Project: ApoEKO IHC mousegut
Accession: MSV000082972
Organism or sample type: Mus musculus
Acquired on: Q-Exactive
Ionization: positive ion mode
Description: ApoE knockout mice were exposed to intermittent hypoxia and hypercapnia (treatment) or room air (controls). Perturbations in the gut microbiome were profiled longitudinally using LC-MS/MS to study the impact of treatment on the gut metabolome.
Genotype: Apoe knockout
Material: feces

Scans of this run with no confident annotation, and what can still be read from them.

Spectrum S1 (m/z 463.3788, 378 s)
446.373|6.4
445.367|9.3 C29H49O3+ (H2O lost)
429.370|5.4
428.365|16.6 C29H48O2+•
427.357|13.3 C29H47O2+ (2 H2O lost)
264.269|5.8
205.123|12.6 C13H17O2+
177.092|9.0 C11H13O2+
167.071|14.2 C9H11O3+
166.094|17.5
165.091|100.0 C10H13O2+
164.084|8.5
139.076|13.1 C8H11O2+
123.117|6.4 C9H15+
109.101|7.1 C8H13+
97.101|6.4 C7H13+
95.086|14.8 C7H11+
85.101|7.1 C6H13+
83.086|11.0 C6H11+
81.070|8.1 C6H9+
71.086|9.9 C5H11+
69.070|15.8 C5H9+
57.070|11.3 C4H9+
Which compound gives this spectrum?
[M+H]+ of C29H50O4; a weak lead is Cc1c(C)c2c(c(C)c1O)CCC(C)(CCCC(C)CCCC(C)(O)CCCC(C)(C)O)O2 or something close to it. Confidence 0.51.
Structure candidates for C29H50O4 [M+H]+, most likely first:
Cc1c(C)c2c(c(C)c1O)CCC(C)(CCCC(C)CCCC(C)(O)CCCC(C)(C)O)O2: 14%
Cc1c(C)c2c(c(C)c1O)CCC(C)(CCCC(C)CC(O)CC(C)CCCC(C)(C)O)O2: 5%
not listed: 81%

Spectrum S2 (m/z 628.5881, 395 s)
611.581|18.6
610.578|40.7 C38H76NO4+ (H2O lost)
592.568|9.3 C38H74NO3+ (2 H2O lost)
328.322|8.8 C20H42NO2+
310.311|8.0 C20H40NO+
301.293|5.4
300.290|29.2 C18H38NO2+
283.283|17.3
282.280|96.5 C18H36NO+
270.280|6.6 C17H36NO+
265.273|9.2
265.253|13.2 C18H33O+
264.269|45.7 C18H34N+
252.269|12.3 C17H34N+
121.101|5.2 C9H13+
109.102|6.4 C8H13+
97.101|7.2 C7H13+
95.086|11.7 C7H11+
90.055|5.3 C3H8NO2+
86.060|11.7 C4H8NO+
83.086|12.1 C6H11+
81.070|10.6 C6H9+
71.086|5.5 C5H11+
69.070|8.0 C5H9+
67.055|7.0 C5H7+
60.045|100.0 C2H6NO+
57.070|5.8 C4H9+
56.050|5.4 C3H6N+
What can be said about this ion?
A weak lead: Cer 38:0;O4, C38H77NO5, [M+H]+. Confidence 0.59.

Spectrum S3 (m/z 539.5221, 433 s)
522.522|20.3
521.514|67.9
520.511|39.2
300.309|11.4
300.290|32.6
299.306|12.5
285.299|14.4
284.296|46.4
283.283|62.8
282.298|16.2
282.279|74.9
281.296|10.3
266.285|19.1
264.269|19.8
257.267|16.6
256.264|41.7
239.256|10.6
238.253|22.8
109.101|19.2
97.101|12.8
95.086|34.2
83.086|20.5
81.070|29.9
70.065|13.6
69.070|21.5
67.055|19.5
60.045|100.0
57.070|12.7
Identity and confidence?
Probably Cer 34:1;O2, C34H67NO3, as [M+H]+. What was isolated is the M+1 isotope of that ion. Confidence 0.78.

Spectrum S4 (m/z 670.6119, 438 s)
670.612|100.0 C42H81NNaO3+ (precursor)
653.627|7.0
652.617|10.2
651.648|5.6
606.620|7.3 C40H80NO2+ (C2HNaO lost)
348.293|8.3
301.293|5.4
300.290|14.0 C18H38NO2+
283.283|10.6
282.279|40.8 C18H36NO+
270.279|5.0 C17H36NO+
266.284|6.8 C18H36N+
265.272|10.0
265.253|6.0 C18H33O+
264.269|25.4 C18H34N+
252.269|7.1 C17H34N+
109.102|8.9 C8H13+
97.101|9.0 C7H13+
95.086|15.0 C7H11+
90.037|8.5
85.101|4.9 C6H13+
83.086|8.1 C6H11+
81.070|12.6 C6H9+
71.086|12.2 C5H11+
69.070|6.3 C5H9+
67.055|5.7 C5H7+
60.045|66.2 C2H6NO+
57.070|13.5 C4H9+
What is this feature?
Probably Cer 42:2;O2, C42H81NO3, as [M+Na]+. This ion alone may not settle the call. Confidence 0.78.

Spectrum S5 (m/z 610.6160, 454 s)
594.578|15.3
593.607|42.4
592.604|87.6 C39H78NO2+ (H2O lost)
355.376|12.7
354.374|51.4 C23H48NO+
310.311|12.0 C20H40NO+
298.274|12.0 C18H36NO2+
282.280|25.1 C18H36NO+
274.274|16.9 C16H36NO2+
268.300|11.0 C18H38N+
264.269|55.3 C18H34N+
257.267|16.9
256.264|89.8 C16H34NO+
252.269|12.5 C17H34N+
239.257|11.1
238.253|55.4 C16H32N+
115.087|13.9
109.102|22.5 C8H13+
97.101|19.5 C7H13+
95.086|48.7 C7H11+
83.086|26.3 C6H11+
81.070|36.9 C6H9+
71.086|17.3 C5H11+
70.066|24.5 C4H8N+
69.070|19.1 C5H9+
67.055|26.3 C5H7+
60.045|100.0 C2H6NO+
57.070|21.6 C4H9+
Which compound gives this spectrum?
A weak lead: Cer 39:0;O2, C39H79NO3, [M+H]+. Confidence 0.58.

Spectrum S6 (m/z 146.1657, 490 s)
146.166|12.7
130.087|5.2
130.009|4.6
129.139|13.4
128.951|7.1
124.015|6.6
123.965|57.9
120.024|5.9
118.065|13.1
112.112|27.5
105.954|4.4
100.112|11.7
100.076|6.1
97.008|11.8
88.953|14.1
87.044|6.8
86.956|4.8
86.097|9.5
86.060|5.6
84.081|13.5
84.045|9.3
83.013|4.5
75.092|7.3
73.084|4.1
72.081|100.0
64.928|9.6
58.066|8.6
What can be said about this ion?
Likely spermidine, NCCCCNCCCN (C7H19N3, [M+H]+).
